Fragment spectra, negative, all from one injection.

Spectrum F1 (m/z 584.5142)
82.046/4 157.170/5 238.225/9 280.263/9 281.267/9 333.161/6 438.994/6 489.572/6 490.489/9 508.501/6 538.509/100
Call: Ion formula probably C35H68NO5-. What was isolated is the M+2 isotope of that ion. Retention time: 7.7 min. Energy setting: 35.

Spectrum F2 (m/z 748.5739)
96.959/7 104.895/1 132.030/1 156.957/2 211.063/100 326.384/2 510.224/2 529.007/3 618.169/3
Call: Formula candidates: C41H84NO6P2-, score 0.38. Retention time: 7.8 min. Energy setting: 35.

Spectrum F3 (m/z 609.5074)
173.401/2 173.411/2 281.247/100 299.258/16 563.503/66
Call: Composition C37H69O6-; not identified further. Confidence 0.95. Retention time: 8.0 min. Energy setting: 35.
Peak formulas, by exact mass: m/z 281.247 C18H33O2-; m/z 299.258 C18H35O3-; m/z 563.503 C36H67O4- (loss of CH2O2)

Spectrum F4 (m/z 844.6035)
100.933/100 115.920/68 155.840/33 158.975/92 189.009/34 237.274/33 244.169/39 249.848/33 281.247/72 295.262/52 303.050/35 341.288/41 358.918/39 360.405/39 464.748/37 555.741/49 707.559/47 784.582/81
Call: Ion formula probably C46H87NO10P-. Some main peaks are unassigned, so the spectrum may be mixed. The spectrum may be mixed. Retention time: 8.1 min. Energy setting: 35.

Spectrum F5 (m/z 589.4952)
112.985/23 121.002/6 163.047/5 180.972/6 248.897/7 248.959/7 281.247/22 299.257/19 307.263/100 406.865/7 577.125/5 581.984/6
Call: Formula candidates: C36H65N2O4-, score 0.22. The spectrum may be mixed. Retention time: 8.2 min. Energy setting: 35.

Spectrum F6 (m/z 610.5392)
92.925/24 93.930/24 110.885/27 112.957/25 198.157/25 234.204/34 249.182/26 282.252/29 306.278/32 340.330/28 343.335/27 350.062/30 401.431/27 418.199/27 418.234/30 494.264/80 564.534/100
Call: Ion formula probably C37H72NO5-. Some main peaks are unassigned, so the spectrum may be mixed. Retention time: 8.2 min. Energy setting: 35.

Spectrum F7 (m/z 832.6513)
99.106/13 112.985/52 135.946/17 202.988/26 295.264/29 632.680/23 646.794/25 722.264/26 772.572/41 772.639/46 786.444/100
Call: Ion formula probably C46H90NO11-. Some main peaks are unassigned, so the spectrum may be mixed. The spectrum may be mixed. Retention time: 8.3 min. Energy setting: 35.

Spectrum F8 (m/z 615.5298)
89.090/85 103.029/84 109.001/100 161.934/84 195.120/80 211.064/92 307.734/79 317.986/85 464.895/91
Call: Ion formula probably C40H71O4-. This scan alone may not settle the call. Some main peaks are unassigned, so the spectrum may be mixed. Retention time: 8.5 min. Energy setting: 35.

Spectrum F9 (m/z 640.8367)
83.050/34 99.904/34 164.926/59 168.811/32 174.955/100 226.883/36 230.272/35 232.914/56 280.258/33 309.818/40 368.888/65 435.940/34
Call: Likely inorganic or metal-containing ion. Confidence 0.65. The spectrum may be mixed. Retention time: 8.5 min. Energy setting: 35.

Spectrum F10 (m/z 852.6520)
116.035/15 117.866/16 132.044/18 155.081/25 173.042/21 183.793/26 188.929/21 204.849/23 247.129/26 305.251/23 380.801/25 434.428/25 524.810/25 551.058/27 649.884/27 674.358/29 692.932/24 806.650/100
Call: Neutral losses: CH2O2 to 806.650. Retention time: 8.6 min. Energy setting: 35.

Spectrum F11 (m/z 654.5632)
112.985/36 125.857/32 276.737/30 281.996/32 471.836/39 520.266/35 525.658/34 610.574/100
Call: Likely inorganic or metal-containing ion. Confidence 0.65. Retention time: 9.0 min. Energy setting: 35.

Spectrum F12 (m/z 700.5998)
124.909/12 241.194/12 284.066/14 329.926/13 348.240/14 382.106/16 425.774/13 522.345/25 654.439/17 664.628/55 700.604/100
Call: Ion formula probably C42H83ClNO4-. This ion alone may not settle the call. Retention time: 10.2 min. Energy setting: 35.

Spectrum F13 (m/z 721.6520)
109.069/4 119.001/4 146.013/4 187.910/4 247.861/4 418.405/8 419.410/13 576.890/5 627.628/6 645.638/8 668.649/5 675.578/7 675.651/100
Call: Likely the lipid Cer 44:2;O2 (C44H85NO3, [M+HCOO]-). What was isolated is the M+1 isotope of that ion. Confidence 0.76. Retention time: 10.4 min. Energy setting: 35.

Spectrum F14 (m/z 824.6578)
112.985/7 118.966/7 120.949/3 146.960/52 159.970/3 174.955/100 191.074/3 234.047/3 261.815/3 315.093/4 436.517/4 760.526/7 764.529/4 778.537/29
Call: Ion formula probably C46H91NNaO9-. This ion alone may not settle the call. Some main peaks are unassigned, so the spectrum may be mixed. The spectrum may be mixed. Retention time: 10.5 min. Energy setting: 35.

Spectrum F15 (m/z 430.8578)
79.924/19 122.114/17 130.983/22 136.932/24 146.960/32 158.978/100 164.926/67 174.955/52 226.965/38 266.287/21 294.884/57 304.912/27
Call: Likely inorganic or metal-containing ion. Confidence 0.80. Retention time: 11.1 min. Energy setting: 35.

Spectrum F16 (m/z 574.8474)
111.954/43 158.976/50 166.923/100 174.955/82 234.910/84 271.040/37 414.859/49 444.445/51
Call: Likely inorganic or metal-containing ion. Confidence 0.65. Retention time: 11.9 min. Energy setting: 35.

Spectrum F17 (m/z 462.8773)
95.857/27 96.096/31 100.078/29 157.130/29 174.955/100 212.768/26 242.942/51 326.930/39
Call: Likely inorganic or metal-containing ion. Confidence 0.65. Retention time: 13.0 min. Energy setting: 35.

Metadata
Sample origin: Homo sapiens
Instrument: Obitrap ID-X Tribrid
Study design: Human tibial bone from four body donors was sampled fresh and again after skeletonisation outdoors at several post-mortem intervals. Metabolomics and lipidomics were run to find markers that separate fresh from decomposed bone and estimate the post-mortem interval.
Time: 790 days post-mortem
Material: tibial bone
Clinical group: deceased body donor
Decomposition stage: Skeletonised
Method: HILIC, negative ESI, metabolomics
Title: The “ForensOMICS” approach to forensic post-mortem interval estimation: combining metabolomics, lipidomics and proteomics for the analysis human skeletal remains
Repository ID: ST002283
